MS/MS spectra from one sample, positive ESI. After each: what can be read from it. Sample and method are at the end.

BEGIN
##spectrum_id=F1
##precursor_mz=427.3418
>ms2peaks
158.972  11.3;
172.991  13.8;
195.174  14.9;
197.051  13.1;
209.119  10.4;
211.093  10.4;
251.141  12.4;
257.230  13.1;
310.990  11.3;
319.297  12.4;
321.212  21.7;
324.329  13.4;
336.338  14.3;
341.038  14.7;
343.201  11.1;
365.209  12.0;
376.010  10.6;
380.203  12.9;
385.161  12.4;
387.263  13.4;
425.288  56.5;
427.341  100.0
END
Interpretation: Best ion formula, uncertain: C25H47O5+. Another ion of the same compound would help confirm this. Some main peaks are unassigned, so the spectrum may be mixed. Eluted at 453 s.

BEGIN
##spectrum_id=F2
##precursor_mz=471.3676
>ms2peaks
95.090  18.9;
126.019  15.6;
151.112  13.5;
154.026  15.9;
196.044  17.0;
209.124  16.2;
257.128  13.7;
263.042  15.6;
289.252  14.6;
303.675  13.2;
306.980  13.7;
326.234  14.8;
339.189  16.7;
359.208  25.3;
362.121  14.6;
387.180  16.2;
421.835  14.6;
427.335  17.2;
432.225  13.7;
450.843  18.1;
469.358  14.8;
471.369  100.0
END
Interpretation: Best ion formula, uncertain: C25H52NaO6+. Another ion of the same compound would help confirm this. Some main peaks are unassigned, so the spectrum may be mixed. Eluted at 452 s.

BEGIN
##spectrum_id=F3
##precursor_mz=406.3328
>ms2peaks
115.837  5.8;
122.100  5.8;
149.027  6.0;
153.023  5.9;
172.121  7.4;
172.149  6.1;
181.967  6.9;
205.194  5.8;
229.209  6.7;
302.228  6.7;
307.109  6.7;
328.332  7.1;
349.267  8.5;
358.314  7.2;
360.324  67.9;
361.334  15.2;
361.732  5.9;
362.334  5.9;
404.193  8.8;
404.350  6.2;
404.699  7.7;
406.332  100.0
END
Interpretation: Best ion formula, uncertain: C25H44NO3+. Eluted at 578 s.
Peak assignments: m/z 406.332 precursor | m/z 360.324 C24H42NO+ (loss of CH2O2) | m/z 205.194 C15H25+

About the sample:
Source given for the study: Homo sapiens
Instrument: maXis
Study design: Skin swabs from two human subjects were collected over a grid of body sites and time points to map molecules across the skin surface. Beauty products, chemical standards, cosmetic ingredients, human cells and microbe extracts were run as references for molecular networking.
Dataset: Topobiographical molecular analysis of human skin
